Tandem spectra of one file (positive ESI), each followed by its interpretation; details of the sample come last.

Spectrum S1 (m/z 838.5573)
184.0725  15 [C5H15NO4P+]
397.1967  1
531.2708  4 [C26H44O9P+]
559.4709  1 [C36H63O4+]
576.3303  3 [C28H51NO9P+]
576.4857  1 [C32H66NO7+]
779.4822  1 [C43H72O10P+ (C3H9N lost)]
802.5303  1
820.5438  17 [C46H79NO9P+ (H2O lost)]
838.5543  100 [C46H81NO10P+ precursor]
What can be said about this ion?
Probably PC 38:6;O2, C46H80NO10P, as [M+H]+. Estimated probability 0.79. It comes off at 3.6 min.

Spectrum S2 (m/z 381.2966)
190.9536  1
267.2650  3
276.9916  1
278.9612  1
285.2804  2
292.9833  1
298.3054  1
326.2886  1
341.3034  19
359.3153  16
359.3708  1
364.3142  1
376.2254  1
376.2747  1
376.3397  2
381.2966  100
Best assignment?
The ion is C21H42NaO4+. Another ion of the same compound would help confirm this. It comes off at 3.7 min.

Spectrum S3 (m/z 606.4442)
156.1388  2
174.1493  7 [C9H20NO2+]
184.0733  12 [C5H15NO4P+]
297.2793  11 [C19H37O2+]
430.2496  2
430.3052  2
430.3859  69 [C25H52NO4+]
588.4362  7 [C32H63NO6P+ (H2O lost)]
606.4451  100 [C32H65NO7P+ precursor]
Which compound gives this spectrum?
Likely formula C32H64NO7P ([M+H]+, ion C32H65NO7P+). This scan alone may not settle the call. Estimated probability 0.72. It comes off at 4.4 min.

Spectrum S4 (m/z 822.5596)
184.0726  28 [C5H15NO4P+]
756.5516  2
802.5852  2
804.5521  82 [C46H79NO8P+ (H2O lost)]
820.5490  30
822.5615  100 [C46H81NO9P+ precursor]
What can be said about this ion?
Probably PC 38:6;O, C46H80NO9P, as [M+H]+. Estimated probability 0.81. It comes off at 4.4 min.

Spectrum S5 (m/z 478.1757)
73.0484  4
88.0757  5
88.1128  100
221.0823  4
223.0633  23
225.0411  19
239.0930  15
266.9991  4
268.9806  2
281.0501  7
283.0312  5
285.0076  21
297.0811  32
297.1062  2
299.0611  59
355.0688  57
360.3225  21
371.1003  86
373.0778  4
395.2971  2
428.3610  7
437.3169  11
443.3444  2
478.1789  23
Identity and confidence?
Likely siloxane background ion. Estimated probability 0.95. It comes off at 4.5 min.

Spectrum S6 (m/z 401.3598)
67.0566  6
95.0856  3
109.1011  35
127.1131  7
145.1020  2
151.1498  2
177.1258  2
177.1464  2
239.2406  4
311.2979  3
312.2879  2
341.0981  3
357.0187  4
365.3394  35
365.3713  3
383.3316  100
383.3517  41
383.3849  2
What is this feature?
Neutral losses: H2O to 383.3517, 2 H2O to 365.3394. By mass alone: 109.1011 C8H13+. No confident formula. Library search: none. It comes off at 3.7 min.

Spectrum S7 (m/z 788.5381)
184.0728  24 [C5H15NO4P+]
313.2348  1
513.3381  1
647.5069  21
770.5314  3 [C42H77NO9P+ (H2O lost)]
786.0182  1
788.5402  100 [C42H79NO10P+ precursor]
Which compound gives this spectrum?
Ion formula probably C42H79NO10P+. This scan alone may not settle the call. Estimated probability 0.74. It comes off at 4.4 min.

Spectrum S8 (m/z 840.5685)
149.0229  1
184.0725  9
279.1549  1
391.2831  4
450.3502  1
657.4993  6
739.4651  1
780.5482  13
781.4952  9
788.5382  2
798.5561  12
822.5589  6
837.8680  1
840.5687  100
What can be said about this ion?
Neutral losses: H2O to 822.5589, C3H9N to 781.4952, C2H4O2 to 780.5482. No confident formula. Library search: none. It comes off at 4.4 min.

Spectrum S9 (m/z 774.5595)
184.0731  24 [C5H15NO4P+]
669.4899  2
756.5532  100 [C42H79NO8P+ (H2O lost)]
774.5626  60 [C42H81NO9P+ precursor]
Identity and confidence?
A weak lead: PS O-36:2, C42H80NO9P, [M+H]+. Estimated probability 0.53. It comes off at 4.4 min.

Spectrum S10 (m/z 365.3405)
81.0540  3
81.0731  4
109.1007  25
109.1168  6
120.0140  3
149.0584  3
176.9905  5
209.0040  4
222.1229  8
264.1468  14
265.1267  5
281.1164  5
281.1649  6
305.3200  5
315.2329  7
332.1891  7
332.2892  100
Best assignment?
Ion formula probably C24H45O2+. Another ion of the same compound would help confirm this. It comes off at 3.7 min.

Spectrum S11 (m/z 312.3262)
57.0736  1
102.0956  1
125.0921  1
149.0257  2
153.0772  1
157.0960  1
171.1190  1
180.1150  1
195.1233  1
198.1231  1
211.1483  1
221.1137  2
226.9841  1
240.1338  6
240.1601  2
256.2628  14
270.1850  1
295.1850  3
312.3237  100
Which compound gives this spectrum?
Ion formula probably C20H42NO+. It comes off at 3.8 min.

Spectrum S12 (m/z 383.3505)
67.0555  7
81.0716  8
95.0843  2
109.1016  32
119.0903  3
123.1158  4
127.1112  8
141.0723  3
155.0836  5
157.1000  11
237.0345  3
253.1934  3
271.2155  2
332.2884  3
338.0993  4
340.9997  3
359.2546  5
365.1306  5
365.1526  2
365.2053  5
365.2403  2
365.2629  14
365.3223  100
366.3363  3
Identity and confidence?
Ion formula probably C24H47O3+. It comes off at 3.7 min.

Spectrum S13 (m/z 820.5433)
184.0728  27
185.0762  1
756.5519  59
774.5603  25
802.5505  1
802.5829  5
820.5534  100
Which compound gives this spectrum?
Ion formula probably C46H79NO9P+. This scan alone may not settle the call. It comes off at 4.4 min.

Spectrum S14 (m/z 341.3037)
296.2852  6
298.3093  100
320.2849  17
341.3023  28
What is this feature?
Ion formula probably C21H41O3+. Another ion of the same compound would help confirm this. Some main peaks are unassigned, so the spectrum may be mixed. It comes off at 3.7 min.

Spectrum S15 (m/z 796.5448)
184.0732  10 [C5H15NO4P+]
223.0614  1 [C11H11O5+]
225.0438  1
299.0606  2
521.1163  1
538.1450  1
613.4765  8
737.4691  11
778.5366  16 [C44H77NO8P+ (H2O lost)]
796.5434  100 [C44H79NO9P+ precursor]
Identity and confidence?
Ion formula probably C44H79NO9P+. Estimated probability 0.58. It comes off at 4.5 min.

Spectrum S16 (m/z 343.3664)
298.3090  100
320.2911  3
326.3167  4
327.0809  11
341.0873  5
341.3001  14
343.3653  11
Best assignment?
Neutral losses: C2H7N to 298.3090. Tentative formulas, best first: C21H47N2O+ (score 0.22, explains 39%). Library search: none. It comes off at 3.7 min.

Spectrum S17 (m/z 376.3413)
57.0736  5
85.1013  2
95.0857  2
109.1030  2
267.2677  23 [C18H35O+]
285.2769  5 [C18H37O2+ (C3H9NO2 lost)]
292.9831  2
298.3072  12
341.3030  100 [C21H41O3+ (H2O + NH3 lost)]
342.0970  5
359.2136  3
359.3144  49 [C21H43O4+ (NH3 lost)]
359.3689  9
376.3371  7
What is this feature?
Likely formula C21H42O4 ([M+NH4]+, ion C21H46NO4+). Estimated probability 0.98. It comes off at 3.7 min.

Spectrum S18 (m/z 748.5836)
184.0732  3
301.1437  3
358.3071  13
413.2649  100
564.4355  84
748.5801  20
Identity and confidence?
Tentative formulas, best first: C41H83NO8P+ (score 0.71, explains 100%). Top candidate: [M+H]+ of C41H82NO8P. Assuming C41H83NO8P+: peaks explained: 564.4355 C30H63NO6P+, 413.2649 C19H42O7P+. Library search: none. It comes off at 3.9 min.

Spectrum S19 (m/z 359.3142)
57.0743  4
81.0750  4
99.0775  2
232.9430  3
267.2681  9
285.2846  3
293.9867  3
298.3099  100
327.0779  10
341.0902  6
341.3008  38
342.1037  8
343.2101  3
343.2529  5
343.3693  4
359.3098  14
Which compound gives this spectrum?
Ion formula probably C21H43O4+. This scan alone may not settle the call. It comes off at 3.7 min.

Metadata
Run details: run type: pooled QC
Study: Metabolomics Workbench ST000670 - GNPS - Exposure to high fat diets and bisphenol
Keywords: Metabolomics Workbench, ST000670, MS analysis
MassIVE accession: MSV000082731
